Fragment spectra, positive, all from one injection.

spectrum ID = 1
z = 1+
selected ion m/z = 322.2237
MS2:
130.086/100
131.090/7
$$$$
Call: Tentative formulas, best first: C15H32NO6+ (score 0.44, explains 53%). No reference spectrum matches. Eluted at 2.7 min.

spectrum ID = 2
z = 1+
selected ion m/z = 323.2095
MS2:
85.066/5 [C5H9O+]
97.065/9 [C6H9O+]
103.076/22 [C5H11O2+]
115.076/32 [C6H11O2+]
117.091/9 [C6H13O2+]
121.103/4
131.070/100 [C6H11O3+]
132.075/9
261.152/4
289.148/6
305.142/5
305.179/5
307.158/5
$$$$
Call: Best ion formula, uncertain: C15H31O7+. This ion alone may not settle the call. Eluted at 2.9 min.

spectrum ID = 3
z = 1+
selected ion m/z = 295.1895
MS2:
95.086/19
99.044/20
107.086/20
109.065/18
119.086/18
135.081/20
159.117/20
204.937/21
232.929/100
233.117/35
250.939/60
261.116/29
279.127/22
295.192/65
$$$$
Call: Fragments with one fitting formula: 159.117 C12H15+, 119.086 C9H11+, 107.086 C8H11+, 95.086 C7H11+. No formula scored well. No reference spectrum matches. Eluted at 2.8 min.

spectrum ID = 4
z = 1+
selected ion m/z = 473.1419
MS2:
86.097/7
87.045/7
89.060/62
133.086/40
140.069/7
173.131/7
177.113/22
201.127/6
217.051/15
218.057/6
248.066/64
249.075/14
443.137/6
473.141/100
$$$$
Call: Fragments with one fitting formula: 89.060 C4H9O2+, 87.045 C4H7O2+, 86.097 C5H12N+. Often a marker: 89.060 (polyethylene glycol unit); isomers are possible. Tentative formulas, best first: C19H25N2O12+ (score 0.16, explains 89%). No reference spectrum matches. Eluted at 2.8 min.

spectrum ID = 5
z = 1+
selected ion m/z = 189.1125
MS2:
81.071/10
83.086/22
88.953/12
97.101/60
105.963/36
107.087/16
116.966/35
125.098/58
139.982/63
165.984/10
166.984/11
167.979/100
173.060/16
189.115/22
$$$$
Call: Best ion formula, uncertain: C9H17O4+. Much of the strong signal is not assigned to this ion. Eluted at 2.8 min.

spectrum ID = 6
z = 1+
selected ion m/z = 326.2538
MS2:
115.075/6 [C6H11O2+]
117.091/100 [C6H13O2+]
118.094/8
175.133/28 [C9H19O3+]
193.144/6 [C9H21O4+]
233.175/5 [C12H25O4+ loss of C3H11NO2]
309.227/34 [C15H33O6+ loss of NH3]
310.230/9
$$$$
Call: Tentatively PPG (5), CC(O)COC(C)COC(C)COC(C)COC(C)CO or a related isomer (C15H32O6, [M+NH4]+). Eluted at 2.8 min.
Chance of each structure for C15H32O6 [M+NH4]+: PPG (5), CC(O)COC(C)COC(C)COC(C)COC(C)CO: 0.33; OCCCOCCCOCCCOCCCOCCCO: 0.22; CC(O)COCC(C)OCC(C)OCC(C)OCC(C)O (in silico): 0.06; CC(O)COC(C)COCC(C)OCC(C)OCC(C)O: 0.04; CC(O)COCC(C)OC(C)COCC(C)OC(C)CO: 0.03; not listed: 0.32

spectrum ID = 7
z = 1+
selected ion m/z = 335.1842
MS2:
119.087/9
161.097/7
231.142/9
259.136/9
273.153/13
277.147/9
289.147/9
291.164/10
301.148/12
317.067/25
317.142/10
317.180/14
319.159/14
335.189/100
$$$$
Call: Fragments with one fitting formula: 119.087 C9H11+. No formula scored well. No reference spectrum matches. Eluted at 2.9 min.

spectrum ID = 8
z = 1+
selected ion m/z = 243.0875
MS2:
81.071/1
95.087/3
107.087/1
121.102/3
133.101/5
172.087/16 [C10H10N3+ loss of C2HNO2]
197.012/10
200.085/3
209.120/1
215.026/3
216.077/15 [C11H10N3O2+ loss of HCN]
217.082/3
227.130/2
243.088/100 [precursor]
$$$$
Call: Tentatively lumichrome, Cc1cc2nc3[nH]c(=O)[nH]c(=O)c3nc2cc1C (C12H10N4O2, [M+H]+). Eluted at 2.7 min.
Chance of each structure for C12H10N4O2 [M+H]+: lumichrome, Cc1cc2nc3[nH]c(=O)[nH]c(=O)c3nc2cc1C: 0.58; not listed: 0.42

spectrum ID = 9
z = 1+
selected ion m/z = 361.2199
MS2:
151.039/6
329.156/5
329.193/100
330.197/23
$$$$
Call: Losses from the precursor: CH4O to 329.193. No formula scored well. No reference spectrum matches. Eluted at 2.9 min.

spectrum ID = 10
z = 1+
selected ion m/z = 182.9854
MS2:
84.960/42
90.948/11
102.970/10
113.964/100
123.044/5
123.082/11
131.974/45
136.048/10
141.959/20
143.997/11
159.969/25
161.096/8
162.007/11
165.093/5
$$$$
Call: Likely inorganic or metal-containing ion. Eluted at 2.8 min.

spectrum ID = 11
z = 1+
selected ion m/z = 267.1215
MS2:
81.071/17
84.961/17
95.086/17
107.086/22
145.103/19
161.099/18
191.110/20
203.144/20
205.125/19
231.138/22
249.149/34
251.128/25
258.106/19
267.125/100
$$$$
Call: Fragments with one fitting formula: 107.086 C8H11+, 95.086 C7H11+, 81.071 C6H9+. No formula scored well. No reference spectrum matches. Eluted at 2.8 min.

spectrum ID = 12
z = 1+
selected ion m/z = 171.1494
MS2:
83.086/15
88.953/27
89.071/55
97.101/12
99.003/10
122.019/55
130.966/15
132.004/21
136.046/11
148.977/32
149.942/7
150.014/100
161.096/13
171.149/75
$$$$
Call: Best ion formula, uncertain: C9H19N2O+. This spectrum alone may not be enough to confirm it. Much of the strong signal is not assigned to this ion. Eluted at 2.8 min.

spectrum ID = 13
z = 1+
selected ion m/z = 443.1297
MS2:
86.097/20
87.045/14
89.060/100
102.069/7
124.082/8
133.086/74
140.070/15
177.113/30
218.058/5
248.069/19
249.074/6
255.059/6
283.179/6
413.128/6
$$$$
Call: Fragments with one fitting formula: 89.060 C4H9O2+, 87.045 C4H7O2+, 86.097 C5H12N+. Often a marker: 89.060 (polyethylene glycol unit), 86.097 (leucine or isoleucine immonium); isomers are possible. No formula scored well. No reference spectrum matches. Eluted at 2.8 min.

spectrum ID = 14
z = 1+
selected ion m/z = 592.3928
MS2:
87.044/32 [C4H7O2+]
89.060/100 [C4H9O2+]
90.064/6
133.086/64 [C6H13O3+]
134.090/5
175.099/8
177.112/19 [C8H17O4+]
447.354/5
$$$$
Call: Likely formula C26H54O13 ([M+NH4]+, ion C26H58NO13+). Eluted at 2.7 min.
Chance of each structure for C26H54O13 [M+NH4]+: CCOCCOCCOCCOCCOCCOCCOCCOCCOCCOCCOCCOCCO: 0.43; OCCOCCOCCOCCOCCOCCCCOCCOCCOCCOCCOCCOCCO: 0.05; not listed: 0.52

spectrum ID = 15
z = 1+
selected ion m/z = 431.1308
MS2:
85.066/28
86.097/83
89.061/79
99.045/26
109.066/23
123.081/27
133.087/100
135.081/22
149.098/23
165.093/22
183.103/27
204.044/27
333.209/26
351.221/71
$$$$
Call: Fragments with one fitting formula: 135.081 C9H11O+, 123.081 C8H11O+, 109.066 C7H9O+, 89.061 C4H9O2+, 86.097 C5H12N+. Often a marker: 89.061 (polyethylene glycol unit), 86.097 (leucine or isoleucine immonium); isomers are possible. No formula scored well. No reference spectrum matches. Eluted at 2.7 min.

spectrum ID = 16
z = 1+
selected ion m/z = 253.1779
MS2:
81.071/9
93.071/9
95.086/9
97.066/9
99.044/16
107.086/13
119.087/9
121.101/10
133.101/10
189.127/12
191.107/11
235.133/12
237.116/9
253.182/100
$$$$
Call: Fragments with one fitting formula: 133.101 C10H13+, 121.101 C9H13+, 107.086 C8H11+. No formula scored well. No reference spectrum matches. Eluted at 2.7 min.

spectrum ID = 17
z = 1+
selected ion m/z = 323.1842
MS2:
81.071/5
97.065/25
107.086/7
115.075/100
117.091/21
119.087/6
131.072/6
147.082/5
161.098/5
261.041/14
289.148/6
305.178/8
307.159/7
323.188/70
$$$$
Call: Fragments with one fitting formula: 119.087 C9H11+, 107.086 C8H11+. No formula scored well. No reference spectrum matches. Eluted at 2.8 min.

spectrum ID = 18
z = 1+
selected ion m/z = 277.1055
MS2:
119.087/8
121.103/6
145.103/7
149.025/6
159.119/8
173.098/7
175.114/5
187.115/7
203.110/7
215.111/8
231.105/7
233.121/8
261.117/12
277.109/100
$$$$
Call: No formula scored well. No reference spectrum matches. Eluted at 2.7 min.

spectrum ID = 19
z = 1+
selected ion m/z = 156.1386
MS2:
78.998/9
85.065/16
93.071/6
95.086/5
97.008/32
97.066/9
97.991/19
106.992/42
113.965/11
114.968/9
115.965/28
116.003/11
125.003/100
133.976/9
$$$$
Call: Best ion formula, uncertain: C9H18NO+. Possibly formed in the source. Much of the strong signal is not assigned to this ion. Eluted at 2.9 min.

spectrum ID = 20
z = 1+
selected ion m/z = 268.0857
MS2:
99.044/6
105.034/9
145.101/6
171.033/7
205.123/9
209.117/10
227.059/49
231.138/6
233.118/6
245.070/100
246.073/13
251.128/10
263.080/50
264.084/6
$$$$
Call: No formula scored well. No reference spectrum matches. Eluted at 2.8 min.

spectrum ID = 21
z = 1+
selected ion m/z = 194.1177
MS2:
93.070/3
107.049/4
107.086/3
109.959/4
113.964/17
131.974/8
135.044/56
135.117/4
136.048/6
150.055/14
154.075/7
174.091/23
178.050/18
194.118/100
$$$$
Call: Likely formula C11H15NO2 ([M+H]+, ion C11H16NO2+). Eluted at 2.8 min.

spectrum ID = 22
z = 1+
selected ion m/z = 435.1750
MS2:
75.045/16 [C3H7O2+]
93.055/38 [C3H9O3+]
106.067/8
107.050/16 [C7H7O+]
132.044/31 [C8H6NO+]
167.070/100 [C9H11O3+]
168.076/10
181.050/74 [C9H9O4+]
182.056/9
201.057/7
205.088/8
233.085/46
417.164/34 [C21H25N2O7+ loss of H2O]
418.168/10
$$$$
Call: Likely formula C21H26N2O8 ([M+H]+, ion C21H27N2O8+). This scan alone may not settle the call. Eluted at 2.9 min.
Chance of each structure for C21H26N2O8 [M+H]+: O=C(Nc1ccc(Cc2ccc(NC(=O)OCC(O)CO)cc2)cc1)OCC(O)CO (in silico): 0.15; not listed: 0.85

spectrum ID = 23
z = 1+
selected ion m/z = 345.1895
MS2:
137.060/3 [C8H9O2+]
273.167/56 [C12H26NaO5+ loss of C3H4O2]
274.170/9
329.195/5
345.189/100 [precursor]
$$$$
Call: Likely formula C15H30O7 ([M+Na]+, ion C15H30NaO7+). Eluted at 2.9 min.
Chance of each structure for C15H30O7 [M+Na]+: CCCCOCCOCCOCCOCCOCCC(=O)O: 0.48; CC(O)COC(C)COC(C)COC(C)COCCC(=O)O: 0.08; not listed: 0.44

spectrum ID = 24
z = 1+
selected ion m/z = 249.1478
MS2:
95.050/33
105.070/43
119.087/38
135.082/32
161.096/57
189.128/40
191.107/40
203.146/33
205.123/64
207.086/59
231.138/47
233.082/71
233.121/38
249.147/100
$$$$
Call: Best ion formula, uncertain: C15H21O3+. Eluted at 2.8 min.

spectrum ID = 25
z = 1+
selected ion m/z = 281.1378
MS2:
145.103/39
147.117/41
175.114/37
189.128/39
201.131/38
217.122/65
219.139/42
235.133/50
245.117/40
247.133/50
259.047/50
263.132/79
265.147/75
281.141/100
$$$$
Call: Likely formula C15H20O5 ([M+H]+, ion C15H21O5+). Eluted at 2.7 min.

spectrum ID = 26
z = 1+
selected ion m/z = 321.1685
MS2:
103.076/16 [C5H11O2+]
107.087/7 [C8H11+]
117.091/12 [C6H13O2+]
131.070/100 [C6H11O3+]
161.098/7
163.078/6
259.137/8
276.079/11
287.132/6
303.125/6
303.163/9
305.142/12
305.178/10
321.173/70 [precursor]
$$$$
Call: Best ion formula, uncertain: C18H25O5+. This scan alone may not settle the call. Eluted at 2.8 min.

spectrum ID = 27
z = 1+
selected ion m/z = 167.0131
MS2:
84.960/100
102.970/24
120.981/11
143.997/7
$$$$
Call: Likely inorganic or metal-containing ion. Eluted at 2.9 min.

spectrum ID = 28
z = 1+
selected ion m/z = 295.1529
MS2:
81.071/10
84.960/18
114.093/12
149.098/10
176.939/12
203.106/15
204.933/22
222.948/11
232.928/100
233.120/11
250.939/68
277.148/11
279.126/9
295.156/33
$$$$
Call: Best ion formula, uncertain: C14H24NaO5+. This scan alone may not settle the call. Much of the strong signal is not assigned to this ion. Eluted at 2.9 min.

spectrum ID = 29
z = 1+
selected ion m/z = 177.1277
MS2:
91.054/9 [C7H7+ loss of C5H10O]
105.070/2 [C8H9+ loss of C4H8O]
117.070/5 [C9H9+ loss of C3H8O]
119.049/18 [C8H7O+ loss of C4H10]
119.086/5 [C9H11+ loss of C3H6O]
131.086/14 [C10H11+ loss of C2H6O]
133.065/2 [C9H9O+ loss of C3H8]
147.044/12
149.096/7 [C10H13O+ loss of C2H4]
150.055/10
159.117/22 [C12H15+ loss of H2O]
160.120/4
161.060/7
177.128/100 [precursor]
$$$$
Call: Likely formula C12H16O ([M+H]+, ion C12H17O+). Eluted at 2.7 min.

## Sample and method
Source: Zea mays
Acquired on: Q-Exactive
Preparation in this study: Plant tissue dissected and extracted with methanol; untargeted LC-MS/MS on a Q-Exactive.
Treatment: untreated control
Material: corn plant tissue
Extract: methanol
Data set: Corn-Bacillus Interaction V
Repository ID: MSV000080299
